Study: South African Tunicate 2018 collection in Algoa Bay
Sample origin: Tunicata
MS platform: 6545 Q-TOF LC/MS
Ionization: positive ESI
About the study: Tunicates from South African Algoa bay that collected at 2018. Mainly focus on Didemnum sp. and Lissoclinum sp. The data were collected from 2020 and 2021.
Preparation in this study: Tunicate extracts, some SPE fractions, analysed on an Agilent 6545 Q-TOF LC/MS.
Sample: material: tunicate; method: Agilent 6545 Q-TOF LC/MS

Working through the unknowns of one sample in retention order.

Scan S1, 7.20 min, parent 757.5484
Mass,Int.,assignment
86.096,0.04,
105.111,0.01,
117.088,0.01,
125.000,0.07,C2H6O4P+
177.112,0.01,
184.073,1.00,
185.074,0.05,
207.101,0.02,
236.210,0.01,
379.201,0.01,
591.495,0.01,
603.195,0.01,
699.471,0.02,
701.494,0.01,
702.397,0.01,
726.473,0.01,
743.545,0.03,
757.547,0.22,C41H78N2O8P+ precursor
Interpretation: Best ion formula, uncertain: C41H78N2O8P+.

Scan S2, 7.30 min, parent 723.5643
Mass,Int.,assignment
57.070,0.06,C4H9+
58.065,0.02,
60.081,0.08,C3H10N+
61.085,0.03,
67.054,0.02,
69.033,0.02,
69.069,0.02,
70.065,0.02,
85.027,0.05,
86.096,0.35,C5H12N+
87.099,0.03,
98.983,0.04,
104.107,0.08,C5H14NO+
115.094,0.02,
124.999,0.17,C2H6O4P+
144.101,0.03,
146.980,0.03,
157.102,0.02,
168.077,0.02,
184.073,1.00,
185.078,0.05,
423.925,0.02,
Interpretation: Best ion formula, uncertain: C38H80N2O8P+. Class: Glycerophospholipids. This scan alone may not settle the call.

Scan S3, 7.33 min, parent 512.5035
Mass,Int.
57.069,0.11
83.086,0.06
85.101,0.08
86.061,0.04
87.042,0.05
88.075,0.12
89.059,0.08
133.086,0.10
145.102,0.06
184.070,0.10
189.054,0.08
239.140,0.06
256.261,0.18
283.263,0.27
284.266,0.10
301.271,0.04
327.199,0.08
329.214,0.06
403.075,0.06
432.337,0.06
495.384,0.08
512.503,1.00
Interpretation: By mass alone: 89.059 C4H9O2+, 88.075 C4H10NO+, 86.061 C4H8NO+, 85.101 C6H13+, 83.086 C6H11+. Formula: undetermined. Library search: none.

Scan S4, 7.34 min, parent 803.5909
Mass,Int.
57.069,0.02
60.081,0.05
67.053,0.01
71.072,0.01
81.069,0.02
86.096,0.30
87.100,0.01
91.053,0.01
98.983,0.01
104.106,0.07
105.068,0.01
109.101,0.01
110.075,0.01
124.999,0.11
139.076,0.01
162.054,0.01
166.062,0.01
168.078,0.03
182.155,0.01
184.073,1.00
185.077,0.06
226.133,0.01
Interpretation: By mass alone: 104.106 C5H14NO+, 86.096 C5H12N+, 60.081 C3H10N+. Formula: undetermined. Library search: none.

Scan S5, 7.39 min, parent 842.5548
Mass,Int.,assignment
58.064,0.02,
84.081,0.03,C5H10N+
86.096,0.12,C5H12N+
184.074,0.58,
185.078,0.02,
201.073,0.03,C7H14NaO5+
203.142,0.02,
217.119,0.03,C12H18NaO2+
659.485,0.17,
660.486,0.08,
661.495,0.02,
760.918,0.02,
783.332,0.03,
783.475,0.37,C40H73NaO11P+
784.478,0.10,
785.481,0.06,
810.476,0.02,
824.573,0.02,
826.422,0.03,
826.592,0.03,
828.596,0.03,
842.555,1.00,C43H82NNaO11P+ precursor
Interpretation: Best ion formula, uncertain: C43H82NNaO11P+. Class: Glycerophospholipids.

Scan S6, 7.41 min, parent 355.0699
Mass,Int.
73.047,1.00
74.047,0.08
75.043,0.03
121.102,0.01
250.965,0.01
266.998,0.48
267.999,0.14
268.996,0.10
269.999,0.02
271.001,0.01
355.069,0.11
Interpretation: Reads as siloxane background ion.

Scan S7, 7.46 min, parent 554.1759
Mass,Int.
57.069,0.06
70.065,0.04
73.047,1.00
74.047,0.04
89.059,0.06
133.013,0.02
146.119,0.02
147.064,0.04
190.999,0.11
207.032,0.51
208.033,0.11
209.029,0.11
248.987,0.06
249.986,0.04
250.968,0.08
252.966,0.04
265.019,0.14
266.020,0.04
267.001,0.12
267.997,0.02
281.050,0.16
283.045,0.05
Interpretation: Reads as siloxane background ion.

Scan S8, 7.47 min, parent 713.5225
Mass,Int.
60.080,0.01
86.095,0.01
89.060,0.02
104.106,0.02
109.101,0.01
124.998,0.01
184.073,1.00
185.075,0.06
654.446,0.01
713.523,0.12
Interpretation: Tentatively the lipid SM 34:4;O3 (C39H73N2O7P, [M+H]+).

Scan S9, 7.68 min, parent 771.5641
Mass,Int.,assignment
56.050,0.04,
57.069,0.02,
60.080,0.08,C3H10N+
64.998,0.02,
69.070,0.03,
81.071,0.02,
83.084,0.03,
85.028,0.02,
86.097,0.26,C5H12N+
93.068,0.03,
98.984,0.02,
104.107,0.06,C5H14NO+
105.111,0.02,
119.085,0.04,
124.999,0.15,
131.084,0.02,
168.077,0.07,
179.972,0.02,
184.073,1.00,
185.078,0.04,
216.112,0.02,
222.139,0.02,
Interpretation: Best ion formula, uncertain: C42H80N2O8P+.

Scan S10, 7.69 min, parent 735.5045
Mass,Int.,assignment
53.039,0.03,
57.070,0.04,
60.081,0.08,C3H10N+
71.085,0.05,C5H11+
79.053,0.05,C6H7+
85.029,0.10,C4H5O2+
86.096,0.36,C5H12N+
93.070,0.06,C7H9+
97.101,0.08,C7H13+
104.105,0.04,
107.085,0.07,C8H11+
121.100,0.04,C9H13+
124.999,0.17,
125.131,0.03,
131.082,0.04,C5H11N2O2+
160.120,0.04,
184.073,1.00,
185.078,0.05,
216.120,0.04,
231.111,0.04,
388.967,0.03,
657.361,0.03,
Interpretation: Composition C39H73N2NaO7P+; not identified further. Class: Sphingolipids. This scan alone may not settle the call.

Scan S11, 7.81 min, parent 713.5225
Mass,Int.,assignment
86.097,0.06,
89.060,0.04,
125.000,0.04,C2H6O4P+
175.133,0.02,
184.074,1.00,
185.075,0.14,
186.075,0.05,
235.168,0.04,
249.114,0.03,
257.246,0.02,
376.324,0.02,
411.221,0.03,
444.312,0.06,
495.384,0.02,
618.831,0.04,
655.336,0.02,
655.477,0.03,
657.452,0.02,
684.454,0.02,
696.528,0.02,
699.527,0.02,
713.522,0.14,C39H74N2O7P+ precursor
Interpretation: C39H74N2O7P+; most likely C39H73N2O7P as [M+H]+. No structure assigned.

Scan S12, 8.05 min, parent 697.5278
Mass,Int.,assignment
55.055,0.02,
60.081,0.13,C3H10N+
69.069,0.03,
71.049,0.02,
71.071,0.02,
72.080,0.02,
73.064,0.03,
79.054,0.02,
81.069,0.02,
85.029,0.03,
86.096,0.65,C5H12N+
87.099,0.04,
93.070,0.03,
98.983,0.07,
104.105,0.03,
106.072,0.02,
107.084,0.01,
125.000,0.34,C2H6O4P+
155.080,0.01,
166.063,0.04,C5H13NO3P+
184.073,1.00,
185.078,0.04,
Interpretation: C39H74N2O6P+; most likely C39H73N2O6P as [M+H]+. No structure assigned.

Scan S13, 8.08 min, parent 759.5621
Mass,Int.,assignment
86.095,0.10,
104.105,0.04,
127.112,0.04,
127.147,0.05,
168.076,0.04,
184.073,0.94,
185.075,0.14,
383.243,0.13,
384.239,0.04,
431.184,0.04,
576.496,0.22,
577.500,0.06,
578.497,0.07,
587.505,0.04,
590.375,0.05,
619.480,0.04,
700.487,0.45,C36H72NNaO8P+
701.493,0.19,
702.495,0.07,
731.575,0.04,
743.542,0.04,
759.561,1.00,C39H81N2NaO8P+ precursor
Interpretation: Composition C39H81N2NaO8P+; not identified further. Class: Sphingolipids. This scan alone may not settle the call.

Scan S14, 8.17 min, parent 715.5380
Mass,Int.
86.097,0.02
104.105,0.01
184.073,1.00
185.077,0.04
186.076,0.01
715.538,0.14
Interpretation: Best ion formula, uncertain: C39H76N2O7P+.

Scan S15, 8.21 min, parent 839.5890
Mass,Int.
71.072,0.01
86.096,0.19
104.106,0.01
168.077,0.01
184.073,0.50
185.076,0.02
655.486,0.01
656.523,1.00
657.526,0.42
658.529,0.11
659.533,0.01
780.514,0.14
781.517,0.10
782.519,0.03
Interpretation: Precursor loses C3H9N to 780.514. By mass alone: 86.096 C5H12N+. Formula: undetermined. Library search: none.

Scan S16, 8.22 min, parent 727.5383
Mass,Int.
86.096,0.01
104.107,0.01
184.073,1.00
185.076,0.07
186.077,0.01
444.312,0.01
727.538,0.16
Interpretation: Tentatively the lipid SM 35:4;O3 (C40H75N2O7P, [M+H]+). This ion alone may not settle the call.

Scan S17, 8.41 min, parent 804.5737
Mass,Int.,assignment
57.069,0.03,
86.095,0.04,
155.063,0.03,
168.077,0.07,C5H15NO3P+
184.073,1.00,
185.076,0.08,
198.086,0.03,
492.335,0.03,
496.206,0.03,
517.231,0.02,
623.483,0.04,
746.523,0.04,
747.378,0.04,
747.449,0.03,
748.484,0.04,
773.584,0.03,
774.580,0.10,
775.587,0.04,
788.562,0.05,
789.568,0.03,
798.013,0.03,
804.573,0.44,C43H83NO10P+ precursor
Interpretation: C43H83NO10P+; most likely C43H82NO10P as [M+H]+. No structure assigned. Class: Glycerophospholipids.
Structure candidates for C43H83NO10P [M]+, most likely first: C=CC(=O)OCCCCCCCCCCCCCCCC(=O)OC(COC(=O)CCCCCCCCCCCCCCC)COP(=O)(O)OCC[N+](C)(C)C 19%; not listed 81%

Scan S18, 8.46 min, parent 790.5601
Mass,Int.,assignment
55.016,0.03,
57.070,0.10,C4H9+
60.081,0.07,C3H10N+
76.046,0.03,
85.028,0.05,C4H5O2+
85.101,0.04,
86.060,0.03,
86.096,0.27,C5H12N+
87.099,0.03,
104.106,0.36,C5H14NO+
105.110,0.04,
107.086,0.03,
120.965,0.04,
125.000,0.16,C2H6O4P+
132.101,0.07,
153.088,0.03,
166.060,0.03,
184.073,1.00,
185.074,0.05,
186.078,0.03,
284.123,0.02,
610.484,0.03,
Interpretation: Probably PC 34:2;O2, C42H80NO10P, as [M+H]+.

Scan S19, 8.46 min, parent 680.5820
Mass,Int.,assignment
55.054,0.11,C4H7+
60.081,0.24,
71.085,0.23,C5H11+
81.069,0.20,C6H9+
83.085,0.19,C6H11+
84.042,0.10,
85.028,1.00,C4H5O2+
100.076,0.08,
109.099,0.09,
111.043,0.09,
111.079,0.08,
125.133,0.11,C9H17+
126.056,0.10,
127.148,0.10,C9H19+
144.101,0.08,
154.056,0.10,
171.066,0.14,C8H11O4+
184.073,0.20,
203.175,0.10,
297.206,0.08,C17H29O4+
555.526,0.08,
680.585,0.14,C41H78NO6+ precursor
Interpretation: Best ion formula, uncertain: C41H78NO6+.

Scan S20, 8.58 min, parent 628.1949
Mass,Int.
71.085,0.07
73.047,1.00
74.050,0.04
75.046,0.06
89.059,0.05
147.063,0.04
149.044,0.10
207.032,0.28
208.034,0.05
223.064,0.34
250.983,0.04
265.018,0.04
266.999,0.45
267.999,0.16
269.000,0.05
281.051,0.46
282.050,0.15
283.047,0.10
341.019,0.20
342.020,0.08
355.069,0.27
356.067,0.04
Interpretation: By mass alone: 89.059 C4H9O2+, 71.085 C5H11+. Formula: undetermined. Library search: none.

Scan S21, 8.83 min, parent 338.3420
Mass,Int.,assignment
57.070,0.88,C4H9+
67.054,0.15,C5H7+
69.071,0.46,
71.086,0.42,C5H11+
83.086,0.27,C6H11+
84.088,0.28,
93.071,0.18,
95.084,0.44,
97.101,1.00,C7H13+
100.075,0.15,C5H10NO+
109.100,0.40,
111.116,0.16,
114.091,0.25,C6H12NO+
115.094,0.14,
121.101,0.22,C9H13+
125.096,0.18,C8H13O+
135.117,0.31,C10H15+
139.111,0.28,C9H15O+
149.131,0.18,
164.149,0.18,
226.221,0.15,
338.342,0.29,C22H44NO+ precursor
Interpretation: C22H44NO+; most likely C22H43NO as [M+H]+. No structure assigned. This scan alone may not settle the call.
Structure candidates for C22H43NO [M+H]+, most likely first: N-cyclohexylhexadecanamide, CCCCCCCCCCCCCCCC(=O)NC1CCCCC1 45%; not listed 55%

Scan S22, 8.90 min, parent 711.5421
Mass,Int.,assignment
83.086,0.01,
85.027,0.02,
85.101,0.02,
86.097,0.13,C5H12N+
89.058,0.01,
93.069,0.01,
100.113,0.01,
105.068,0.02,
112.118,0.02,
123.079,0.01,
159.115,0.02,
161.091,0.01,
184.073,1.00,
185.077,0.12,
186.076,0.01,
223.242,0.02,
530.454,0.02,
605.343,0.02,
Interpretation: Tentatively the lipid SM 35:4;O2 (C40H75N2O6P, [M+H]+).
